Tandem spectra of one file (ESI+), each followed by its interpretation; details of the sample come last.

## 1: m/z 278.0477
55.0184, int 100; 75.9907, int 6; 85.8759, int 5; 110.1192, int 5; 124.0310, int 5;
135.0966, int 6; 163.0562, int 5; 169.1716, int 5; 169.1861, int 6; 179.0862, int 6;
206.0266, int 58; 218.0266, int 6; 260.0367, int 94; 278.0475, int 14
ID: Tentative composition C13H12NO4S+. Estimated probability 0.58. RT = 557 s.
Possible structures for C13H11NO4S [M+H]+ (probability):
- O=C(O)CCN1C(=O)SC(=Cc2ccccc2)C1=O: 0.10
- other: 0.90
Peak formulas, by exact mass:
- 55.0184: C3H3O+
- 206.0266: C10H8NO2S+ loss of C3H4O2
- 218.0266: C11H8NO2S+ loss of C2H4O2
- 260.0367: C13H10NO3S+ loss of H2O
- 278.0475: C13H12NO4S+ precursor

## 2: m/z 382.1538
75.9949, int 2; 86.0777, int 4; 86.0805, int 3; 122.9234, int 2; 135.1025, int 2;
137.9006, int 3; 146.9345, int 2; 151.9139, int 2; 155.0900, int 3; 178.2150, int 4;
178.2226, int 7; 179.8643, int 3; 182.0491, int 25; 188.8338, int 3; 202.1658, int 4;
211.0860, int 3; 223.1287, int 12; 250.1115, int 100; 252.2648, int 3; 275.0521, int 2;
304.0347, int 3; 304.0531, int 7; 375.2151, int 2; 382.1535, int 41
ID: [M+H]+ of C16H23N5O4S; best candidate, uncertain: CSc1nc(NCC=C(C)C)c2ncn(C3OC(CO)C(O)C3O)c2n1. Estimated probability 0.56. RT = 561 s.
Possible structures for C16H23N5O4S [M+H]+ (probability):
- CSc1nc(NCC=C(C)C)c2ncn(C3OC(CO)C(O)C3O)c2n1: 0.56
- other: 0.44
Peak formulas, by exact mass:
- 182.0491: C6H8N5S+
- 250.1115: C11H16N5S+ loss of C5H8O4
- 382.1535: C16H24N5O4S+ precursor

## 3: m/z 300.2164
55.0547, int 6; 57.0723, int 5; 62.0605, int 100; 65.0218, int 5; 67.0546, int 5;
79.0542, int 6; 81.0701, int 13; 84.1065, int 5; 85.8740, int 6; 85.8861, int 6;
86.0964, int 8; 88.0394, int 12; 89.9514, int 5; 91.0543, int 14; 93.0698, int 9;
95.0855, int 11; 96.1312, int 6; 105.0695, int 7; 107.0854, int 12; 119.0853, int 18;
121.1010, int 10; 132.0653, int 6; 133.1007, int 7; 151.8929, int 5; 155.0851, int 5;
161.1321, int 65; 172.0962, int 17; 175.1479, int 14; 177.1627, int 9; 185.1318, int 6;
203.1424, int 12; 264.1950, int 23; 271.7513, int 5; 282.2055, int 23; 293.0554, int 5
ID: Ion C16H30NO4+, likely [M+H]+ of C16H29NO4; structure open. Estimated probability 0.78. RT = 562 s.
Peak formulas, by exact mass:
- 55.0547: C4H7+
- 62.0605: C2H8NO+
- 67.0546: C5H7+
- 79.0542: C6H7+
- 81.0701: C6H9+
- 86.0964: C5H12N+
- 88.0394: C3H6NO2+
- 91.0543: C7H7+
- 93.0698: C7H9+
- 95.0855: C7H11+
- 105.0695: C8H9+ loss of C8H21NO4
- 107.0854: C8H11+ loss of C8H19NO4
- 119.0853: C9H11+ loss of C7H19NO4
- 121.1010: C9H13+ loss of C7H17NO4
- 132.0653: C5H10NO3+ loss of C11H20O
- 133.1007: C10H13+ loss of C6H17NO4
- 155.0851: C12H11+ loss of C4H19NO4
- 161.1321: C12H17+ loss of C4H13NO4
- 172.0962: C8H14NO3+ loss of C8H16O
- 175.1479: C13H19+ loss of C3H11NO4
- 177.1627: C13H21+ loss of C3H9NO4
- 185.1318: C14H17+ loss of C2H13NO4
- 203.1424: C14H19O+ loss of C2H11NO3
- 264.1950: C16H26NO2+ loss of 2 H2O
- 282.2055: C16H28NO3+ loss of H2O

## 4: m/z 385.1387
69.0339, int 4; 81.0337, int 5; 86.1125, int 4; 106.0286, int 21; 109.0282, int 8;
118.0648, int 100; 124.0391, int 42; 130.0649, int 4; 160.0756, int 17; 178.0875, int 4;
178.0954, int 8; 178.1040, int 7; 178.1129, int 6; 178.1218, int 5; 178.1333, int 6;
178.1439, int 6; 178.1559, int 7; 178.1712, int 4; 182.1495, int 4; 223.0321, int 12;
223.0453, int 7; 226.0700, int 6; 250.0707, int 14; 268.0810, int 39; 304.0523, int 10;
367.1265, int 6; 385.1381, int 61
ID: [M+H]+ of C20H20N2O6; best candidate, uncertain: O=C(OCC1OC(n2ccc3ccccc32)C(O)C(O)C1O)c1cccnc1. Estimated probability 0.64. RT = 565 s.
Possible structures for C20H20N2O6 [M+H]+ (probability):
- O=C(OCC1OC(n2ccc3ccccc32)C(O)C(O)C1O)c1cccnc1: 0.64
- other: 0.36
Peak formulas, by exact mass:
- 81.0337: C5H5O+
- 106.0286: C6H4NO+
- 109.0282: C6H5O2+
- 118.0648: C8H8N+
- 124.0391: C6H6NO2+
- 130.0649: C9H8N+
- 160.0756: C10H10NO+
- 178.1218: C11H16NO+
- 226.0700: C10H12NO5+ loss of C10H9NO
- 250.0707: C12H12NO5+ loss of C8H9NO
- 268.0810: C12H14NO6+ loss of C8H7N
- 385.1381: C20H21N2O6+ precursor

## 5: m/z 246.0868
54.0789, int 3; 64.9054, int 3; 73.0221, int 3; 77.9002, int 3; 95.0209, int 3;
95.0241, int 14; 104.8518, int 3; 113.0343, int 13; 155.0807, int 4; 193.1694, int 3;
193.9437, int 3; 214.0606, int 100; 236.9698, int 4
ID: Ion C12H12N3O3+, likely [M+H]+ of C12H11N3O3; structure open. Estimated probability 0.80. RT = 571 s.
Peak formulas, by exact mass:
- 95.0241: C4H3N2O+ loss of C8H9NO2
- 113.0343: C4H5N2O2+ loss of C8H7NO
- 214.0606: C11H8N3O2+ loss of CH4O

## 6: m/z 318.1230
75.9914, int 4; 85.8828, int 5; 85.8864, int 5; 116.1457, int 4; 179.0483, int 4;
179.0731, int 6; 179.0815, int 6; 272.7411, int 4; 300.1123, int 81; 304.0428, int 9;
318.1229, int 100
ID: Tentative composition C19H16N3O2+. Estimated probability 0.85. RT = 585 s.
Peak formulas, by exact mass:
- 179.0483: C13H7O+ loss of C6H9N3O
- 179.0815: C9H11N2O2+ loss of C10H5N
- 300.1123: C19H14N3O+ loss of H2O
- 318.1229: C19H16N3O2+ precursor

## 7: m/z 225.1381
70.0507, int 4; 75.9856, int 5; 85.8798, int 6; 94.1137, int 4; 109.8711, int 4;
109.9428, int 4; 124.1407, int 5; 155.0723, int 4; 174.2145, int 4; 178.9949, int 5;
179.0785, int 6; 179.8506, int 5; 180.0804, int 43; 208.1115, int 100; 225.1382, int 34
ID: Losses from the precursor: NH3 to 208.1115, C2H7N to 180.0804. Candidate ion formulas, none certain: C15H17N2+, score 0.94. Top candidate: [M+H]+ of C15H16N2. If C15H17N2+: assigned ions: 208.1115 C15H14N+, 180.0804 C13H10N+. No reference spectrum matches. RT = 588 s

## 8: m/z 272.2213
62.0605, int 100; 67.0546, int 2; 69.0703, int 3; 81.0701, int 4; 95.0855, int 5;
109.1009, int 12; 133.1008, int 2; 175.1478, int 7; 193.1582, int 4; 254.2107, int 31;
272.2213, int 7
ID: Ion C15H30NO3+, likely [M+H]+ of C15H29NO3; structure open. Estimated probability 0.86. RT = 604 s.
Possible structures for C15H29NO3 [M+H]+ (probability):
- CC(=O)CCCCCCCCCCC(=O)NCCO (in silico): 0.14
- other: 0.86
Peak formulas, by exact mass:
- 62.0605: C2H8NO+
- 95.0855: C7H11+ loss of C8H19NO3
- 109.1009: C8H13+ loss of C7H17NO3
- 175.1478: C13H19+ loss of C2H11NO3
- 254.2107: C15H28NO2+ loss of H2O
- 272.2213: C15H30NO3+ precursor

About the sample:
Study design: Untargeted comparative metabolomics of C. elegans wild type and hacl-1 alpha-oxidation mutants, including citronellic acid supplementation and cyclopropane-lipid-deficient bacterial diet. These runs are pooled samples used for MS/MS acquisition.
Sample metadata: run type: pooled QC; method: positive ionization, MS/MS, C18 HPLC-HRMS
Data set: Comparative metabolomics with Metaboseek reveals functions of peroxisomal alpha-oxidation in C. elegans
Keywords: metabolomics, C. elegans, alpha-oxidation, beta-oxidation, peroxisome, comparative
